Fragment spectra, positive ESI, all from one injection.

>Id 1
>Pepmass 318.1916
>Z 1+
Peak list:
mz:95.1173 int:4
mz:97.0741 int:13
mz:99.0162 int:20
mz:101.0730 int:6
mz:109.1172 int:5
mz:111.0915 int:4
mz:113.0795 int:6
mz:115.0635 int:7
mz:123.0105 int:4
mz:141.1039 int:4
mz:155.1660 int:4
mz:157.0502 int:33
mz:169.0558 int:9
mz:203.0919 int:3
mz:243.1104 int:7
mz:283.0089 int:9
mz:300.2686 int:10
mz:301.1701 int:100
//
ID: The ion is C15H28NO6+. This scan alone may not settle the call. Some main peaks are unassigned, so the spectrum may be mixed. Observed at 8.2 min.

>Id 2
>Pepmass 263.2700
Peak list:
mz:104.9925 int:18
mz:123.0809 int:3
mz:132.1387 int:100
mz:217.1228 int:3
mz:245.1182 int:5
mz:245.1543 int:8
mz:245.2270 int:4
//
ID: Tentative composition C14H35N2O2+. (p = 0.74). Observed at 8.2 min.
Peak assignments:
- 132.1387 C7H18NO+ (loss of C7H17NO)

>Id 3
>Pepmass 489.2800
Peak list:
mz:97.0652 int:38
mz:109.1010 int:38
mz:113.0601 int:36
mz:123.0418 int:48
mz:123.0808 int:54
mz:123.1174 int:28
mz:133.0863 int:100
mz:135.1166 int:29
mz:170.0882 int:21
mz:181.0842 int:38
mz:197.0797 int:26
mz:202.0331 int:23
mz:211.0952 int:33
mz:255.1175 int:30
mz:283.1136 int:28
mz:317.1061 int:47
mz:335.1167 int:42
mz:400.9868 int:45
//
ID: By mass alone: 135.1166 C10H15+, 133.0863 C6H13O3+, 123.1174 C9H15+, 123.0808 C8H11O+, 113.0601 C6H9O2+, 109.1010 C8H13+, 97.0652 C6H9O+. Observed at 8.3 min.

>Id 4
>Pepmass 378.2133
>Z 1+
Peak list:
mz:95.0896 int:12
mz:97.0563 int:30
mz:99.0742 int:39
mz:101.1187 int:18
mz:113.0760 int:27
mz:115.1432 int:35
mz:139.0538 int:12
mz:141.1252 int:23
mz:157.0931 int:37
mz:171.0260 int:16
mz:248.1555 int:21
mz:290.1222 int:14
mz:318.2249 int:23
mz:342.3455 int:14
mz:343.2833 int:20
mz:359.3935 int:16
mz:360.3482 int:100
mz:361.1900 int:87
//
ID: Tentative composition C17H32NO8+. This scan alone may not settle the call. Observed at 8.3 min.

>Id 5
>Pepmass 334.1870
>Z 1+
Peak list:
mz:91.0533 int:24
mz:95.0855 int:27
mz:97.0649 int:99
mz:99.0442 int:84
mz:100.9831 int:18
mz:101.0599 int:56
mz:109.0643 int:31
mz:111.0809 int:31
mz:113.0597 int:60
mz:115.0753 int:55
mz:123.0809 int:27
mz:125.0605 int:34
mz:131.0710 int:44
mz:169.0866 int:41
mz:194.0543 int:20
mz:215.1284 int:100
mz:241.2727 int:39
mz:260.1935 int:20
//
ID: Tentative composition C15H28NO7+. The call may need more than this one scan. (p = 0.81). Observed at 8.3 min.
Peak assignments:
- 215.1284 C11H19O4+ (loss of C4H9NO3)
- 169.0866 C9H13O3+ (loss of C6H15NO4)
- 131.0710 C6H11O3+
- 125.0605 C7H9O2+
- 123.0809 C8H11O+
- 115.0753 C6H11O2+
- 113.0597 C6H9O2+
- 111.0809 C7H11O+
- 109.0643 C7H9O+
- 101.0599 C5H9O2+
- 99.0442 C5H7O2+
- 97.0649 C6H9O+
- 95.0855 C7H11+

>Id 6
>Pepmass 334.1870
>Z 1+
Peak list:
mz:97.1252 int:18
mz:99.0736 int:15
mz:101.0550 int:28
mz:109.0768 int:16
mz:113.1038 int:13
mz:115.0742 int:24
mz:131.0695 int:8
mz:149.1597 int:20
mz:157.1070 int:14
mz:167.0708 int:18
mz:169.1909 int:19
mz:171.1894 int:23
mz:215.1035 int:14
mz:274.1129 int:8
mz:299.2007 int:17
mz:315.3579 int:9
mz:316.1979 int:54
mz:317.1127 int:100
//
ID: By mass alone: 109.0768 C6H9N2+. Observed at 8.3 min.

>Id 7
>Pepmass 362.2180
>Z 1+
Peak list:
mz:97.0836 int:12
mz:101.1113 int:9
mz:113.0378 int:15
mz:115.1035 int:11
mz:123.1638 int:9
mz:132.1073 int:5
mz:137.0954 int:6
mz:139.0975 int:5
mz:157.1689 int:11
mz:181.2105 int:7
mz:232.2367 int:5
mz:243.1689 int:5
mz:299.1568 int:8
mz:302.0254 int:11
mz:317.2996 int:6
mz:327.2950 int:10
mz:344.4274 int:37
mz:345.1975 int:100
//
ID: The ion is C17H32NO7+. This scan alone may not settle the call. Some main peaks are unassigned, so the spectrum may be mixed. Observed at 8.3 min.

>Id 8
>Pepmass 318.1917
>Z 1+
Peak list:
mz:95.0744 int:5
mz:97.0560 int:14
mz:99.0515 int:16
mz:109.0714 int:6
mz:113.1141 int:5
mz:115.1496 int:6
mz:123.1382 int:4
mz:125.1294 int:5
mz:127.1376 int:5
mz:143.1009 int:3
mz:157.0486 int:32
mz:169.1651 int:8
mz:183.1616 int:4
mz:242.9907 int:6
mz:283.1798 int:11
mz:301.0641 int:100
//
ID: The ion is C15H28NO6+. This scan alone may not settle the call. Some main peaks are unassigned, so the spectrum may be mixed. Observed at 8.4 min.

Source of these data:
Acquired on: LTQ Velos ETD
Method: LC-MS/MS lipidomics, positive mode
Run type: blank
Project: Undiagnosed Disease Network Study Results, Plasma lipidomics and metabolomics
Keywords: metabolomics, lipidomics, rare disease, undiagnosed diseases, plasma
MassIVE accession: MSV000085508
